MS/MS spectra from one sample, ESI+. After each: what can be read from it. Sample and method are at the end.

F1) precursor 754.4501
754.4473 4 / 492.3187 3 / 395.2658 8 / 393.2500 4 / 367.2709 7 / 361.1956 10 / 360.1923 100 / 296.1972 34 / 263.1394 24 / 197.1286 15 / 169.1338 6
Peaks explained: 296.1972 C15H26N3O3+, 263.1394 C14H19N2O3+, 197.1286 C10H17N2O2+. Likely formula C39H59N7O8 ([M+H]+, ion C39H60N7O8+). Likely class: Polypeptides. Retention time: 3.8 min.
Possible structures for C39H59N7O8 [M+H]+ (probability): CC(C)C(N)C(=O)N1CCCC1C(=O)NC(C(=O)NC(C(=O)N1CCCC1C(=O)N1CCCC1C(=O)NC(Cc1ccccc1)C(=O)O)C(C)C)C(C)C (in silico) (0.12); other (0.88)

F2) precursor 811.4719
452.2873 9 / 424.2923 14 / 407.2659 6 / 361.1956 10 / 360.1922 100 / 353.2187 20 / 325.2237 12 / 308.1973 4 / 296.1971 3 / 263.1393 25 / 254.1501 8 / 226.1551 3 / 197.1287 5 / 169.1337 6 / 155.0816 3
Fragment formulas: 325.2237 C16H29N4O3+, 263.1393 C14H19N2O3+, 254.1501 C12H20N3O3+, 197.1287 C10H17N2O2+, 169.1337 C9H17N2O+. Best ion formula, uncertain: C41H63N8O9+. Retention time: 3.7 min.

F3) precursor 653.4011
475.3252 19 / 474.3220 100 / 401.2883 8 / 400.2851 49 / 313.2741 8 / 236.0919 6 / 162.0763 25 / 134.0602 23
By mass alone: 162.0763 C6H12NO4+. Tentative formulas, best first: C34H57N2O10+, score 0.45. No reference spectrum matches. Retention time: 6.3 min.

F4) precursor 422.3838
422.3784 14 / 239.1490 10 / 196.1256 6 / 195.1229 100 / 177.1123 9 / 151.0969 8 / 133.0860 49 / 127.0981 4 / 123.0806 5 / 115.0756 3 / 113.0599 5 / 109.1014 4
Peaks explained: 195.1229 C8H19O5+, 151.0969 C6H15O4+. Likely formula C23H48O5 ([M+NH4]+, ion C23H52NO5+). Likely class: Organooxygen compounds. Retention time: 8.0 min.
Possible structures for C23H48O5 [M+NH4]+ (probability): 2-[2-[2-(2-pentadecoxyethoxy)ethoxy]ethoxy]ethanol, CCCCCCCCCCCCCCCOCCOCCOCCOCCO (0.48); other (0.52)

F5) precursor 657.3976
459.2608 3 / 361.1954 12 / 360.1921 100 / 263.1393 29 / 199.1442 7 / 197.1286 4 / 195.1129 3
Main product ions: 360.1921 C19H26N3O4+, 263.1393 C14H19N2O3+. Likely CC(C)C(N)C(=O)NC(C(=O)NC(C(=O)N1CCCC1C(=O)N1CCCC1C(=O)NC(Cc1ccccc1)C(=O)O)C(C)C)C(C)C or a close isomer (C34H52N6O7, [M+H]+). Likely class: Polypeptides. Retention time: 3.6 min.
Possible structures for C34H52N6O7 [M+H]+ (probability): CC(C)C(N)C(=O)NC(C(=O)NC(C(=O)N1CCCC1C(=O)N1CCCC1C(=O)NC(Cc1ccccc1)C(=O)O)C(C)C)C(C)C (0.72); other (0.28)

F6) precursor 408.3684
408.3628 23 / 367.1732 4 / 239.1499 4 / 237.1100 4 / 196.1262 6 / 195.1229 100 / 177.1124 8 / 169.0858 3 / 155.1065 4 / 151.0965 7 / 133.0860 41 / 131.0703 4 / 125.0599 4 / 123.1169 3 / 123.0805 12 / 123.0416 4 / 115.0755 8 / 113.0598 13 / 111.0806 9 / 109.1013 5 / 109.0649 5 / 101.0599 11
Fragment formulas: 195.1229 C8H19O5+, 123.0805 C8H11O+, 115.0755 C6H11O2+, 113.0598 C6H9O2+, 111.0806 C7H11O+, 101.0599 C5H9O2+. Tentatively 2-[2-[2-(2-tetradecoxyethoxy)ethoxy]ethoxy]ethanol, CCCCCCCCCCCCCCOCCOCCOCCOCCO or a related isomer (C22H46O5, [M+NH4]+). Retention time: 7.8 min.
Possible structures for C22H46O5 [M+NH4]+ (probability): 2-[2-[2-(2-tetradecoxyethoxy)ethoxy]ethoxy]ethanol, CCCCCCCCCCCCCCOCCOCCOCCOCCO (0.68); other (0.32)

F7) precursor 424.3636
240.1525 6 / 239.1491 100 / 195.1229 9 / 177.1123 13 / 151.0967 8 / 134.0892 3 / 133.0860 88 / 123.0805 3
Peaks explained: 239.1491 C10H23O6+, 195.1229 C8H19O5+, 151.0967 C6H15O4+. Likely Laureth-5, CCCCCCCCCCCCOCCOCCOCCOCCOCCO or a close isomer (C22H46O6, [M+NH4]+). Likely class: Organooxygen compounds. Retention time: 7.8 min.
Possible structures for C22H46O6 [M+NH4]+ (probability): Laureth-5, CCCCCCCCCCCCOCCOCCOCCOCCOCCO (0.44); CCCCCCCCCCC(C)OCCOCCOCCOCCOCCO (0.17); CCCCCCCCCC(CC)OCCOCCOCCOCCOCCO (0.04); CCCCCCCC(CCCC)OCCOCCOCCOCCOCCO (0.03); other (0.32)

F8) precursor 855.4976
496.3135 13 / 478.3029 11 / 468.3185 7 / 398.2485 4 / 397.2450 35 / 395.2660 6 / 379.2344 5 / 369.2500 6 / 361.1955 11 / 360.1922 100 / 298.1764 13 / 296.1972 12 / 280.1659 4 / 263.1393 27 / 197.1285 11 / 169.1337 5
Fragment formulas: 298.1764 C14H24N3O4+, 263.1393 C14H19N2O3+. Tentatively CC(C)C(NC(=O)C(NC(=O)C1CCCN1C(=O)C(N)C(C)O)C(C)C)C(=O)NC(C(=O)N1CCCC1C(=O)N1CCCC1C(=O)NC(Cc1ccccc1)C(=O)O)C(C)C or a related isomer (C43H66N8O10, [M+H]+). Likely class: Polypeptides. Retention time: 3.7 min.
Possible structures for C43H66N8O10 [M+H]+ (probability): CC(C)C(NC(=O)C(NC(=O)C1CCCN1C(=O)C(N)C(C)O)C(C)C)C(=O)NC(C(=O)N1CCCC1C(=O)N1CCCC1C(=O)NC(Cc1ccccc1)C(=O)O)C(C)C (0.63); other (0.37)

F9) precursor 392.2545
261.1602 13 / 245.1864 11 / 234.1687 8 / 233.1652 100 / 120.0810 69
Fragment formulas: 261.1602 C15H21N2O2+, 233.1652 C14H21N2O+. Tentatively Phe-Leu-Leu, CC(C)CC(NC(=O)C(CC(C)C)NC(=O)C(N)Cc1ccccc1)C(=O)O or a related isomer (C21H33N3O4, [M+H]+). Likely class: Polypeptides. Retention time: 4.0 min.
Possible structures for C21H33N3O4 [M+H]+ (probability): Phe-Leu-Leu, CC(C)CC(NC(=O)C(CC(C)C)NC(=O)C(N)Cc1ccccc1)C(=O)O (0.34); Phe-Leu-Ile, CCC(C)C(NC(=O)C(CC(C)C)NC(=O)C(N)Cc1ccccc1)C(=O)O (0.14); Phe-Ile-Leu, CCC(C)C(NC(=O)C(N)Cc1ccccc1)C(=O)NC(CC(C)C)C(=O)O (0.08); Phe-Ile-Ile, CCC(C)C(NC(=O)C(NC(=O)C(N)Cc1ccccc1)C(C)CC)C(=O)O (0.05); other (0.39)

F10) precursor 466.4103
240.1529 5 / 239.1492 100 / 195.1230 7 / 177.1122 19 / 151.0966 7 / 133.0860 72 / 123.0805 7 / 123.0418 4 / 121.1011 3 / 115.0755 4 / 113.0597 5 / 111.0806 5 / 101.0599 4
Assigned ions: 239.1492 C10H23O6+, 195.1230 C8H19O5+, 151.0966 C6H15O4+, 123.0805 C8H11O+. Best ion formula, uncertain: C25H56NO6+. Retention time: 8.1 min.
Possible structures for C25H52O6 [M+NH4]+ (probability): CCCCCCCCCCCCCCCOCCOCCOCCOCCOCCO (0.22); CCCCCCCCCCCCCC(C)OCCOCCOCCOCCOCCO (in silico) (0.03); other (0.75)

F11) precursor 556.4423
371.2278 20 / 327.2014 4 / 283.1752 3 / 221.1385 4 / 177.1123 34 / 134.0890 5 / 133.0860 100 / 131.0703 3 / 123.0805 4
Main product ions: 371.2278 C16H35O9+, 327.2014 C14H31O8+, 177.1123 C8H17O4+, 133.0860 C6H13O3+, 123.0805 C8H11O+. Tentatively Octaethylene glycol monododecyl ether, CCCCCCCCCCCCOCCOCCOCCOCCOCCOCCOCCOCCO or a related isomer (C28H58O9, [M+NH4]+). Likely class: Organooxygen compounds. Retention time: 7.8 min.
Possible structures for C28H58O9 [M+NH4]+ (probability): Octaethylene glycol monododecyl ether, CCCCCCCCCCCCOCCOCCOCCOCCOCCOCCOCCOCCO (0.68); other (0.32)

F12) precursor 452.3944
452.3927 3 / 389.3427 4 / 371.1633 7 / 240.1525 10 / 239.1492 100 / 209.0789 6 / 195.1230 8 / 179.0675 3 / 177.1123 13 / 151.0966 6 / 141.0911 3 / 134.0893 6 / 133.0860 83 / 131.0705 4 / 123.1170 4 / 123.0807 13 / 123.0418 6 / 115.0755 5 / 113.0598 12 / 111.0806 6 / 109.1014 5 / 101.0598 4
Fragments: 239.1492 C10H23O6+, 123.0807 C8H11O+, 113.0598 C6H9O2+. Likely formula C24H50O6 ([M+NH4]+, ion C24H54NO6+). Likely class: Organooxygen compounds. Retention time: 7.8 min.
Possible structures for C24H50O6 [M+NH4]+ (probability): CCCCCCCCCCCCCCOCCOCCOCCOCCOCCO (0.30); CCCCCCCCCCCCC(C)OCCOCCOCCOCCOCCO (in silico) (0.05); other (0.65)

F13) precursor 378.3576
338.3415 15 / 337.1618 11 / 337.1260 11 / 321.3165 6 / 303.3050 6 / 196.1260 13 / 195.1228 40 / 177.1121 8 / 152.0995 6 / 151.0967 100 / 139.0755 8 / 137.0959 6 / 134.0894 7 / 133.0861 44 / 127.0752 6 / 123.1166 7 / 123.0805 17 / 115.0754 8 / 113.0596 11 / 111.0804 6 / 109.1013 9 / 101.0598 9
Peaks explained: 151.0967 C6H15O4+, 123.0805 C8H11O+, 115.0754 C6H11O2+, 113.0596 C6H9O2+, 109.1013 C8H13+, 101.0598 C5H9O2+. Tentatively 2-[2-(2-pentadecoxyethoxy)ethoxy]ethanol, CCCCCCCCCCCCCCCOCCOCCOCCO or a related isomer (C21H44O4, [M+NH4]+). Retention time: 8.1 min.
Possible structures for C21H44O4 [M+NH4]+ (probability): 2-[2-(2-pentadecoxyethoxy)ethoxy]ethanol, CCCCCCCCCCCCCCCOCCOCCOCCO (0.54); other (0.46)

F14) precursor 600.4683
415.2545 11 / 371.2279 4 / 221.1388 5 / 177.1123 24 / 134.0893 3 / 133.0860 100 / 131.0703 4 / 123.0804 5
Fragments: 415.2545 C18H39O10+, 221.1388 C10H21O5+, 177.1123 C8H17O4+, 133.0860 C6H13O3+, 123.0804 C8H11O+. Likely Polidocanol, CCCCCCCCCCCCOCCOCCOCCOCCOCCOCCOCCOCCOCCO or a close isomer (C30H62O10, [M+NH4]+). Likely class: Organooxygen compounds. Retention time: 7.7 min.
Possible structures for C30H62O10 [M+NH4]+ (probability): Polidocanol, CCCCCCCCCCCCOCCOCCOCCOCCOCCOCCOCCOCCOCCO (0.76); other (0.24)

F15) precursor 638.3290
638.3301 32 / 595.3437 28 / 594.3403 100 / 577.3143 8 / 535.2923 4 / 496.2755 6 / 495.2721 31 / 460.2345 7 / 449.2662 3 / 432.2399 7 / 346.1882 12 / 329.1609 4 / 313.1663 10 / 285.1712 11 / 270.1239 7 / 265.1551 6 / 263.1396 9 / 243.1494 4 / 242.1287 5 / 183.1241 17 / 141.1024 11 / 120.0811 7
Precursor loses CO2 to 594.3403. Assigned ions: 594.3403 C31H44N7O5+, 495.2721 C26H35N6O4+. Best ion formula, uncertain: C32H44N7O7+. Retention time: 3.9 min.

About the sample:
Sample origin: Albidiferax sp. OV413
Acquired on: Q Exactive
Study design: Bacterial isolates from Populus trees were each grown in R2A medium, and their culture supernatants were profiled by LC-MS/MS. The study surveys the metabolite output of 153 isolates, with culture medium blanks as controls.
Sample: extract: methanol-water (1:1); strain: Albidiferax sp. OV413; method: C18 reverse phase, positive mode, Q Exactive; material: culture supernatant; medium: R2A
Project: Populus trees 153 microbial isolates
MassIVE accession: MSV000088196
